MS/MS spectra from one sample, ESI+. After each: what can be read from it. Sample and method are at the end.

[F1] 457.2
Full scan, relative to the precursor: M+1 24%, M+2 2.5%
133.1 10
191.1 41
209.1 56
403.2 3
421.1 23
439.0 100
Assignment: Best ion formula, uncertain: C22H33O10+. This spectrum alone may not be enough to confirm it. Observed at 25.5 min. CE 35.

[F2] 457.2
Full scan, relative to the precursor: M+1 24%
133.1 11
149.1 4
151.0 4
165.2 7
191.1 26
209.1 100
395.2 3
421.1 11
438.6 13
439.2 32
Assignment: Best ion formula, uncertain: C22H33O10+. This spectrum alone may not be enough to confirm it. Observed at 25.6 min. CE 35.

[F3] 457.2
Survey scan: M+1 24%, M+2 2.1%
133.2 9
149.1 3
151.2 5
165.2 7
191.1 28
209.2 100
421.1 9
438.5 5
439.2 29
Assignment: Best ion formula, uncertain: C22H33O10+. This spectrum alone may not be enough to confirm it. Estimated probability 0.63. Observed at 25.6 min. CE 35.

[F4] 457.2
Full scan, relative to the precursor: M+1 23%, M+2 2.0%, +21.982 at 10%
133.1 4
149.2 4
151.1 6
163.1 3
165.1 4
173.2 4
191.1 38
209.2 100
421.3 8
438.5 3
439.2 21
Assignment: Best ion formula, uncertain: C22H33O10+. This spectrum alone may not be enough to confirm it. Observed at 25.6 min. CE 35.

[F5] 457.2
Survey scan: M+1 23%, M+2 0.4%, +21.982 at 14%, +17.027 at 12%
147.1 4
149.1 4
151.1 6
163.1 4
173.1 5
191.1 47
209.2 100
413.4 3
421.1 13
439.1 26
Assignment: Best ion formula, uncertain: C22H33O10+. This spectrum alone may not be enough to confirm it. Observed at 25.7 min. CE 35.

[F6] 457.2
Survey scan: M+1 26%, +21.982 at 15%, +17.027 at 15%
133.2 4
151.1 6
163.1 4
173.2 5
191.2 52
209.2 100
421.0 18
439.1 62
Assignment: Best ion formula, uncertain: C22H33O10+. This spectrum alone may not be enough to confirm it. Observed at 25.7 min. CE 35.

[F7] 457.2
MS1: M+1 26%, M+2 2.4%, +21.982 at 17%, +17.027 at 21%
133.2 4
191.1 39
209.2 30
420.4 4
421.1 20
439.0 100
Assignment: Best ion formula, uncertain: C22H33O10+. This spectrum alone may not be enough to confirm it. Observed at 25.7 min. CE 35.

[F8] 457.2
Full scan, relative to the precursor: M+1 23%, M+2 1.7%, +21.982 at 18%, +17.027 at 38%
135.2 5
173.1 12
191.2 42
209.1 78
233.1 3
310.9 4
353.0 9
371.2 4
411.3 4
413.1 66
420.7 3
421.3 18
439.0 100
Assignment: Best ion formula, uncertain: C22H33O10+. This spectrum alone may not be enough to confirm it. Observed at 26.1 min. CE 35.

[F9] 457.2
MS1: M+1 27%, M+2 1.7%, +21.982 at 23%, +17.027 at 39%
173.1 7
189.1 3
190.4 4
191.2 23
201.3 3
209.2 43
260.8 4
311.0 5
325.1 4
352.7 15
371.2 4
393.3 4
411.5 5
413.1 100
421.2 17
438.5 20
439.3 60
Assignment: Best ion formula, uncertain: C22H33O10+. This spectrum alone may not be enough to confirm it. Observed at 26.1 min. CE 35.

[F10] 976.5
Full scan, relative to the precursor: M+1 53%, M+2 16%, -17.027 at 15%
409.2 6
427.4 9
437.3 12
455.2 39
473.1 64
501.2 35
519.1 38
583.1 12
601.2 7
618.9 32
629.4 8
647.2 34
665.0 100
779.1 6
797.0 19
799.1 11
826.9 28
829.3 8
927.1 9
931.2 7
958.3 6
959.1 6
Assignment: Best ion formula, uncertain: C47H78NO20+. This spectrum alone may not be enough to confirm it. Estimated probability 0.73. Observed at 26.8 min. CE 35.

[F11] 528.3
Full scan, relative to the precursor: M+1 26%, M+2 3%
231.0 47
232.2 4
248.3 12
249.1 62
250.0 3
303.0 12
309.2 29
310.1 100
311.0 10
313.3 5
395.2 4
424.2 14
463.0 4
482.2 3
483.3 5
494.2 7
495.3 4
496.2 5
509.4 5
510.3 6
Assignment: Best ion formula, uncertain: C24H42N5O8+. This spectrum alone may not be enough to confirm it. Estimated probability 0.67. Observed at 27.1 min. CE 35.

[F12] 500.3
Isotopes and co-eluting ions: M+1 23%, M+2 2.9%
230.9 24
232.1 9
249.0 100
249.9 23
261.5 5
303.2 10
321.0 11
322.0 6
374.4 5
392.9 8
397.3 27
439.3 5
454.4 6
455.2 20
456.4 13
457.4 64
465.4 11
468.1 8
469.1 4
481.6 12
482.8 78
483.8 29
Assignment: Best ion formula, uncertain: C22H38N5O8+. This spectrum alone may not be enough to confirm it. Observed at 27.2 min. CE 35.

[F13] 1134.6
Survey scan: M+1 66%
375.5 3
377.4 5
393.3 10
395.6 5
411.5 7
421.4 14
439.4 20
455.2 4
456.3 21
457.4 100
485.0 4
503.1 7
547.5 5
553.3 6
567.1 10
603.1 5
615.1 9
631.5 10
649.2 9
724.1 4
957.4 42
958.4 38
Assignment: Best ion formula, uncertain: C54H88NO24+. This spectrum alone may not be enough to confirm it. Estimated probability 0.84. Observed at 27.8 min. CE 35.

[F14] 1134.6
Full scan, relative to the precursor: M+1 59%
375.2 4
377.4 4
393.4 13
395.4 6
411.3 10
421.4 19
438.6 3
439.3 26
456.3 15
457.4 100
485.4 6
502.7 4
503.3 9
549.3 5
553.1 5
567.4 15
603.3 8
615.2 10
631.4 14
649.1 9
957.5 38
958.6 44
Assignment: Best ion formula, uncertain: C54H88NO24+. This spectrum alone may not be enough to confirm it. Estimated probability 0.82. Observed at 27.8 min. CE 35.

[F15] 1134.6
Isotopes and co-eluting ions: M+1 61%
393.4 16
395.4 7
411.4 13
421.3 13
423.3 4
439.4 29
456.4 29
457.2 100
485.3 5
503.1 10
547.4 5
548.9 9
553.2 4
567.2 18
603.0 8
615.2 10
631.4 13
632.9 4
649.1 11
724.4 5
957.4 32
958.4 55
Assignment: Best ion formula, uncertain: C54H88NO24+. This spectrum alone may not be enough to confirm it. Estimated probability 0.83. Observed at 27.8 min. CE 35.

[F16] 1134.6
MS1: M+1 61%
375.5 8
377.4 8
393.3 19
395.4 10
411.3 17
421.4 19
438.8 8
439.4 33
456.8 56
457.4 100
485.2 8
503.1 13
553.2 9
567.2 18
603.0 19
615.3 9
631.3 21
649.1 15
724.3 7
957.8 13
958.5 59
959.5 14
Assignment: Best ion formula, uncertain: C54H88NO24+. This spectrum alone may not be enough to confirm it. Estimated probability 0.83. Observed at 27.9 min. CE 35.

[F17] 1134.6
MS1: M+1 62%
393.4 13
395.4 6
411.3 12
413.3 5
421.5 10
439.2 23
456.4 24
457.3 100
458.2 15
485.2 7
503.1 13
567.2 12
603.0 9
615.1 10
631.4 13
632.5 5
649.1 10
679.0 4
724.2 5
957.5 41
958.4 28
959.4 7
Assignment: Best ion formula, uncertain: C54H88NO24+. This spectrum alone may not be enough to confirm it. Estimated probability 0.84. Observed at 27.9 min. CE 35.

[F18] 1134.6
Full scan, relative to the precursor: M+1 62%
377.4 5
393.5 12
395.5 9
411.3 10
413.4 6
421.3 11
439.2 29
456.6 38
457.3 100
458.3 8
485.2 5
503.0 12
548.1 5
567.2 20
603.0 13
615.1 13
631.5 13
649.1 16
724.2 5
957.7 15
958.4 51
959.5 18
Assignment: Best ion formula, uncertain: C54H88NO24+. This spectrum alone may not be enough to confirm it. Estimated probability 0.84. Observed at 27.9 min. CE 35.

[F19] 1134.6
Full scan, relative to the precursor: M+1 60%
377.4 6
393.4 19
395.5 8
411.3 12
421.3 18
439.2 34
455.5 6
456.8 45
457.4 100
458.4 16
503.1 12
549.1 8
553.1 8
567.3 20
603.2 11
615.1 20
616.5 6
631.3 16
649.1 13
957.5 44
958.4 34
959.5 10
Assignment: Best ion formula, uncertain: C54H88NO24+. This spectrum alone may not be enough to confirm it. Estimated probability 0.84. Observed at 27.9 min. CE 35.

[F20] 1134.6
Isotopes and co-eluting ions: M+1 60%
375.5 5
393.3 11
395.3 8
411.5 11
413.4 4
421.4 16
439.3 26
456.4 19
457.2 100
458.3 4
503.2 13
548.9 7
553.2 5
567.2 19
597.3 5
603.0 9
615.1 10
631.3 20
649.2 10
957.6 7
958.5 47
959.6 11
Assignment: Best ion formula, uncertain: C54H88NO24+. This spectrum alone may not be enough to confirm it. Estimated probability 0.82. Observed at 27.9 min. CE 35.

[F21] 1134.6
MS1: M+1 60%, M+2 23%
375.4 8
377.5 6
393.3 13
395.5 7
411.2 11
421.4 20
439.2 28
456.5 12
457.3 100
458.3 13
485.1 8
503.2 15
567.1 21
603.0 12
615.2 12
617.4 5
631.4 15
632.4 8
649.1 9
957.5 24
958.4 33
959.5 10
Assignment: Best ion formula, uncertain: C54H88NO24+. This spectrum alone may not be enough to confirm it. Estimated probability 0.84. Observed at 27.9 min. CE 35.

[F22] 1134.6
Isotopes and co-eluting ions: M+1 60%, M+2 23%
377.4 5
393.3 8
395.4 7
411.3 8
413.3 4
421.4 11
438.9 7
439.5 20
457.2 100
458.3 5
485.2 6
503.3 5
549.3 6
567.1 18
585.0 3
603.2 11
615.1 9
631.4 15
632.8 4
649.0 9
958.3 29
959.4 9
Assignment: Best ion formula, uncertain: C54H88NO24+. This spectrum alone may not be enough to confirm it. Estimated probability 0.82. Observed at 28.0 min. CE 35.
Structure candidates for C54H84O24 [M+NH4]+, most likely first: 12% CC1(C)CCC2(C(=O)OC3OC(COC4OC(CO)C(O)C(O)C4O)C(O)C(OC4OC(COC(=O)CC(C)(O)CC(=O)O)C(O)C(O)C4O)C3O)CCC3(C)C(=CCC4C5(C)CCC(O)C(C)(C(=O)O)C5CCC43C)C2C1; 5% CC1(C)CCC2(C(=O)OC3OC(COC4OC(COC(=O)CC(C)(O)CC(=O)O)C(O)C(O)C4O)C(O)C(OC4OC(CO)C(O)C(O)C4O)C3O)CCC3(C)C(=CCC4C5(C)CCC(O)C(C)(C(=O)O)C5CCC43C)C2C1; 3% CC1(C)CCC2(C(=O)OC3OC(COC4OC(COC(=O)CC(C)(O)CC(=O)O)C(O)C(O)C4O)C(O)C(O)C3O)CCC3(C)C(=CCC4C5(C)CCC(OC6OC(CO)C(O)C(O)C6O)C(C)(C(=O)O)C5CCC43C)C2C1; 80% other

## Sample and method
Listed for the study as a whole: Medicago truncatula, blank sample
Instrument: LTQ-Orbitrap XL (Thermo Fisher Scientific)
Sample metadata: treatment: Unlabeled; tissue: shoot; organism: Medicago truncatula
Data set: Medicago truncatula shoot metabolite analysis using stable isotopes
